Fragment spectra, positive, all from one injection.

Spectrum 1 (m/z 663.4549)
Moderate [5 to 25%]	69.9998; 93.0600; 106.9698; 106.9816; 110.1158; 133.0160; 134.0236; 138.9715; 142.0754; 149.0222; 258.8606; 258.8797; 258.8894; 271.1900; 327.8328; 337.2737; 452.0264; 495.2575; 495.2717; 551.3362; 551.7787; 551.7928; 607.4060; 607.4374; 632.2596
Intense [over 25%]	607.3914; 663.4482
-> Ion C42H64O4P+, likely [M+H]+ of C42H63O4P; structure open. Eluted at 15.3 min.

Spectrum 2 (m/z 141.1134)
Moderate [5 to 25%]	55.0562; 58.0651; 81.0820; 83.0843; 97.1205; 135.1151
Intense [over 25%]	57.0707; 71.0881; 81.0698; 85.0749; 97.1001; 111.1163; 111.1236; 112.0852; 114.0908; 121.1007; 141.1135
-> Ion formula C6H13N4+; adduct and structure open. Eluted at 15.4 min.

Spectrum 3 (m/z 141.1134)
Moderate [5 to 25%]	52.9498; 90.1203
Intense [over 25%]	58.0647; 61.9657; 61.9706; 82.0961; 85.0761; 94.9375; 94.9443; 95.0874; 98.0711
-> Tentatively Methenamine, C1N2CN3CN1CN(C2)C3 (C6H12N4, [M+H]+). Some main peaks are unassigned, so the spectrum may be mixed. Eluted at 15.4 min.

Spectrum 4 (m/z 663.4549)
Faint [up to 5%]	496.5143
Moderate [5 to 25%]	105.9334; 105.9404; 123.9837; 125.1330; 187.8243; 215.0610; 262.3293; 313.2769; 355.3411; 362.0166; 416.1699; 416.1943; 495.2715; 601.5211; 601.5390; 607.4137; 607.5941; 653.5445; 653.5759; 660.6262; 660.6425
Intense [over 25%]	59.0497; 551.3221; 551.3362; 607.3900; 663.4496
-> [M+H]+ of C42H63O4P; a weak lead is Tris(2,4-di-tert-butylphenyl)phosphate, CC(C)(C)c1ccc(OP(=O)(Oc2ccc(C(C)(C)C)cc2C(C)(C)C)Oc2ccc(C(C)(C)C)cc2C(C)(C)C)c(C(C)(C)C)c1 or something close to it. Eluted at 15.4 min.

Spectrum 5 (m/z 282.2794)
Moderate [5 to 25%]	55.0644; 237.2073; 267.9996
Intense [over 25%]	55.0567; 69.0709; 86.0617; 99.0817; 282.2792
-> Ion formula C18H36NO+; adduct and structure open. A better scan would help confirm this. Eluted at 15.5 min.

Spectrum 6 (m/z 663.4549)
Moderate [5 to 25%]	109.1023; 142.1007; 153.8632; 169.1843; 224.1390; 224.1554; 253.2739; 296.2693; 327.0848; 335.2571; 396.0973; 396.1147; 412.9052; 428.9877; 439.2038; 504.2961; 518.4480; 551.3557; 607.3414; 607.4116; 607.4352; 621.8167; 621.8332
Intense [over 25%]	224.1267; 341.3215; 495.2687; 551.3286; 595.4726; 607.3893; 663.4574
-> [M+H]+ of C42H63O4P; a weak lead is Tris(2,4-di-tert-butylphenyl)phosphate, CC(C)(C)c1ccc(OP(=O)(Oc2ccc(C(C)(C)C)cc2C(C)(C)C)Oc2ccc(C(C)(C)C)cc2C(C)(C)C)c(C(C)(C)C)c1 or something close to it. Eluted at 15.5 min.

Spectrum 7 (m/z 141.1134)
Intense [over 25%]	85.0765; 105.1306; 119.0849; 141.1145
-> Ion C6H13N4+, likely [M+H]+ of C6H12N4; structure open. Eluted at 15.6 min.

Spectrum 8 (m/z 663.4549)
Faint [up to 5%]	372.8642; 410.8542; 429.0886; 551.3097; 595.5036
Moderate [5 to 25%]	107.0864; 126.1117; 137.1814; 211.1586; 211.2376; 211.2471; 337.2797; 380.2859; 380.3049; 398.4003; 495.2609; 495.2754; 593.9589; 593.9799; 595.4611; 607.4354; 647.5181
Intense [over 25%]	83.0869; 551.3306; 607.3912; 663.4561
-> [M+H]+ of C42H63O4P; a weak lead is Tris(2,4-di-tert-butylphenyl)phosphate, CC(C)(C)c1ccc(OP(=O)(Oc2ccc(C(C)(C)C)cc2C(C)(C)C)Oc2ccc(C(C)(C)C)cc2C(C)(C)C)c(C(C)(C)C)c1 or something close to it. Eluted at 15.6 min.

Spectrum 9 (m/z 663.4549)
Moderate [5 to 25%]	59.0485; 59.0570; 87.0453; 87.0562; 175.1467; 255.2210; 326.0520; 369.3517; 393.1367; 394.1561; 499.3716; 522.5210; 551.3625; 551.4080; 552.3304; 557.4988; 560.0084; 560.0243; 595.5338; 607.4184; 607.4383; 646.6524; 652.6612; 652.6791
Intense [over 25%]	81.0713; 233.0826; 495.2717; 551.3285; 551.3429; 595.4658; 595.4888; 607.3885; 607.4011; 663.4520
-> Ion formula probably C42H64O4P+. A better scan would help confirm this. Eluted at 15.6 min.

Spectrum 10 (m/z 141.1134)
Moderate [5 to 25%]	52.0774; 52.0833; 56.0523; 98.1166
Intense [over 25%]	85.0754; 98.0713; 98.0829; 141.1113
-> Tentatively Methenamine, C1N2CN3CN1CN(C2)C3 (C6H12N4, [M+H]+). Confidence 0.62. Eluted at 15.6 min.
Annotated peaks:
85.0754 C4H9N2+ (loss of C2H4N2)
98.0713 C4H8N3+ (loss of C2H5N)
Ranked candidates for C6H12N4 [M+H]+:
Methenamine, C1N2CN3CN1CN(C2)C3: 62%
1,3,4,6-tetramethyl-1,2,4,5-tetrazine, CC1=NN(C)C(C)=NN1C: 5%
not listed: 33%

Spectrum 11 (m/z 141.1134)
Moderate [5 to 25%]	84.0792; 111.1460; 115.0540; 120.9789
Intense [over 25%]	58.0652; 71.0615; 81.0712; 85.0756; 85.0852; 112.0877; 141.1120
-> Likely Methenamine, C1N2CN3CN1CN(C2)C3 or a close isomer (C6H12N4, [M+H]+). A better scan would help confirm this. Confidence 0.73. Eluted at 15.7 min.
Annotated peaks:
58.0652 C3H8N+ (loss of C3H5N3)
85.0756 C4H9N2+ (loss of C2H4N2)
112.0877 C5H10N3+ (loss of CH3N)
141.1120 C6H13N4+ precursor
Ranked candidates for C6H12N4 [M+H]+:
Methenamine, C1N2CN3CN1CN(C2)C3: 19%
not listed: 81%

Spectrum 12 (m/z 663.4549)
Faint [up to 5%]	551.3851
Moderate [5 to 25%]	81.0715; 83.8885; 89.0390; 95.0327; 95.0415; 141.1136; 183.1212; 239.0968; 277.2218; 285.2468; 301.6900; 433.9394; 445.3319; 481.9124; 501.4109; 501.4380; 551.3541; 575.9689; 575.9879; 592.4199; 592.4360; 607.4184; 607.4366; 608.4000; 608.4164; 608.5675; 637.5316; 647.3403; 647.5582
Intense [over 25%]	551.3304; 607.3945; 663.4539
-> Ion formula probably C42H64O4P+. Eluted at 15.7 min.

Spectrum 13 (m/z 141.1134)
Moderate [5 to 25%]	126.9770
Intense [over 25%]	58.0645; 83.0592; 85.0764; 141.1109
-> Ion C6H13N4+, likely [M+H]+ of C6H12N4; structure open. Eluted at 15.7 min.

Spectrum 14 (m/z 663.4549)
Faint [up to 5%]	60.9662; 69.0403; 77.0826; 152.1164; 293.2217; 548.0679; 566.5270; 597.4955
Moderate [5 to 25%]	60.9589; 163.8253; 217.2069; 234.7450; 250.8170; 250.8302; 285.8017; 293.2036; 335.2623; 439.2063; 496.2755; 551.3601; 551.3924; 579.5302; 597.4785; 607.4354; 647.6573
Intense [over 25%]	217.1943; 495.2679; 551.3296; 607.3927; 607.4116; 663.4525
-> Ion C42H64O4P+, likely [M+H]+ of C42H63O4P; structure open. Confidence 0.89. Eluted at 15.7 min.
Annotated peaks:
217.1943 C16H25+
495.2679 C30H40O4P+ (loss of C12H24)
551.3296 C34H48O4P+ (loss of C8H16)
607.3927 C38H56O4P+ (loss of C4H8)
663.4525 C42H64O4P+ precursor
Ranked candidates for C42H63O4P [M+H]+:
Tris(2,4-di-tert-butylphenyl)phosphate, CC(C)(C)c1ccc(OP(=O)(Oc2ccc(C(C)(C)C)cc2C(C)(C)C)Oc2ccc(C(C)(C)C)cc2C(C)(C)C)c(C(C)(C)C)c1: 43%
not listed: 57%

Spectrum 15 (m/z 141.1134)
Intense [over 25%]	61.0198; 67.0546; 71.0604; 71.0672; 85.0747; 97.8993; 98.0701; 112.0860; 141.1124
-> Likely Methenamine, C1N2CN3CN1CN(C2)C3 (C6H12N4, [M+H]+). Class: Diazinanes. A better scan would help confirm this. Confidence 0.84. Eluted at 15.7 min.
Annotated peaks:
71.0604 C3H7N2+ (loss of C3H6N2)
112.0860 C5H10N3+ (loss of CH3N)
141.1124 C6H13N4+ precursor
Ranked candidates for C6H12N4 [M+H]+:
Methenamine, C1N2CN3CN1CN(C2)C3: 84%
not listed: 16%

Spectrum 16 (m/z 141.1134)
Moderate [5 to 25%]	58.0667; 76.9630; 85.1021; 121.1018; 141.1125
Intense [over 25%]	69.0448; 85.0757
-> [M+H]+ of C6H12N4; a weak lead is Methenamine, C1N2CN3CN1CN(C2)C3 or something close to it. Confidence 0.64. Eluted at 15.8 min.
Annotated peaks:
69.0448 C3H5N2+ (loss of C3H8N2)
85.0757 C4H9N2+ (loss of C2H4N2)
141.1125 C6H13N4+ precursor
Ranked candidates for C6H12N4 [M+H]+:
Methenamine, C1N2CN3CN1CN(C2)C3: 31%
not listed: 69%

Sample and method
Organism: Bacillus subtilis
Acquired on: 6545 Q-TOF LC/MS
Preparation in this study: Culture extracts analysed by LC-MS/MS on an Agilent 6545 Q-TOF.
Sample metadata: strain: NCIB 3610
Dataset: Bacillus subtilis 3610 TTC induction preliminary results v1
Keywords: Bacillus, Tetrazolium salt, Antagonism, Antimicrobial induction
Repository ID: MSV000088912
